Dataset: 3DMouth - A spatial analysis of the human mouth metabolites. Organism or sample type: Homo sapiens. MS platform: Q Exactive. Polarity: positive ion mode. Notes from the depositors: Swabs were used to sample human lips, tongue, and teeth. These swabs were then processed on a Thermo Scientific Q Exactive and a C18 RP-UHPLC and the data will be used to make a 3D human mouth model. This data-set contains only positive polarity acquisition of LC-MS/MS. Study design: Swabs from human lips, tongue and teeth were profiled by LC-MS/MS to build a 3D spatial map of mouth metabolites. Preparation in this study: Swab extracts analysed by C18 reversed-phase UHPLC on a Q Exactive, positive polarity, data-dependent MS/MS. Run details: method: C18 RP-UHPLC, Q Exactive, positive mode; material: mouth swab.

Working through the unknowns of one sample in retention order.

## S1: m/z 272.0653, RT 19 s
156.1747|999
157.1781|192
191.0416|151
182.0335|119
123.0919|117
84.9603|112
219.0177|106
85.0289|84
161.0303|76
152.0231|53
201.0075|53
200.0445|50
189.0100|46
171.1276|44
Tentative composition C11H11N3NaO4+. This ion alone may not settle the call. Some main peaks are unassigned, so the spectrum may be mixed.

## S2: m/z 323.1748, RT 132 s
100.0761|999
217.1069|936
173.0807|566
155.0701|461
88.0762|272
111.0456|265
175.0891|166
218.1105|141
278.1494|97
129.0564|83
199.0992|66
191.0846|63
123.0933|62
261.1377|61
Low-mass fragments fit 123.0933 C7H11N2+, 111.0456 C6H7O2+, 88.0762 C4H10NO+. Formula: undetermined. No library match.

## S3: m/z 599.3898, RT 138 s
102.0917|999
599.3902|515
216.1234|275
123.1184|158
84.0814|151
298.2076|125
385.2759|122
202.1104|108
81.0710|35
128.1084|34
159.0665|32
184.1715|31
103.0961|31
Low-mass fragments fit 123.1184 C9H15+, 84.0814 C5H10N+. Formula: undetermined. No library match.

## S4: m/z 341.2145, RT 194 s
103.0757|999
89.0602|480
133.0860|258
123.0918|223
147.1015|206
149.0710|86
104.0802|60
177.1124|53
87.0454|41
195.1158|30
[M+H]+ of C15H32O8; a weak lead is COCCOCCOCCOCCOCCOCCOCCO or something close to it. Likely class: Organooxygen compounds. (p = 0.52).
Possible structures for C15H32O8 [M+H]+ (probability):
- 0.49 COCCOCCOCCOCCOCCOCCOCCO
- 0.51 other
Fragment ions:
- 177.1124: C8H17O4+
- 147.1015: C7H15O3+
- 103.0757: C5H11O2+
- 89.0602: C4H9O2+
- 87.0454: C4H7O2+

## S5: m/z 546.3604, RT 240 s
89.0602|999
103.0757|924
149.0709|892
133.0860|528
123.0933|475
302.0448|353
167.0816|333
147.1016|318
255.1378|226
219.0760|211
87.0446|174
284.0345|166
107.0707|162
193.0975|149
Low-mass fragments fit 123.0933 C7H11N2+, 107.0707 C4H11O3+, 89.0602 C4H9O2+, 87.0446 C4H7O2+. Formula: undetermined. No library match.

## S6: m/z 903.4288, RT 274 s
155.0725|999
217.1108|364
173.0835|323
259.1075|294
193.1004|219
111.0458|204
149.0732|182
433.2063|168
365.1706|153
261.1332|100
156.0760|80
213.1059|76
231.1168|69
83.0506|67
Low-mass fragments fit 111.0458 C6H7O2+, 83.0506 C5H7O+. Formula: undetermined. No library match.

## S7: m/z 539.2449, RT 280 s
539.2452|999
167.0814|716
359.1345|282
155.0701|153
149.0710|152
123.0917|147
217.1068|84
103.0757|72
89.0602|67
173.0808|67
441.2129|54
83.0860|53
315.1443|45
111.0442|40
Low-mass fragments fit 89.0602 C4H9O2+, 83.0860 C6H11+. Formula: undetermined. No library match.

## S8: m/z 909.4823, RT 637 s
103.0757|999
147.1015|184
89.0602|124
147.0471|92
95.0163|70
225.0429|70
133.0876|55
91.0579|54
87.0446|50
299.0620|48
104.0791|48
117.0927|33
Low-mass fragments fit 89.0602 C4H9O2+, 87.0446 C4H7O2+. Formula: undetermined. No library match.

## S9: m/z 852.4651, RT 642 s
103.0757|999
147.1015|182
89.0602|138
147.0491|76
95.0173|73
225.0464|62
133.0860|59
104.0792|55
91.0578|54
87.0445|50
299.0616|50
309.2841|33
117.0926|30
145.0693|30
Low-mass fragments fit 89.0602 C4H9O2+, 87.0445 C4H7O2+. Formula: undetermined. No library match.
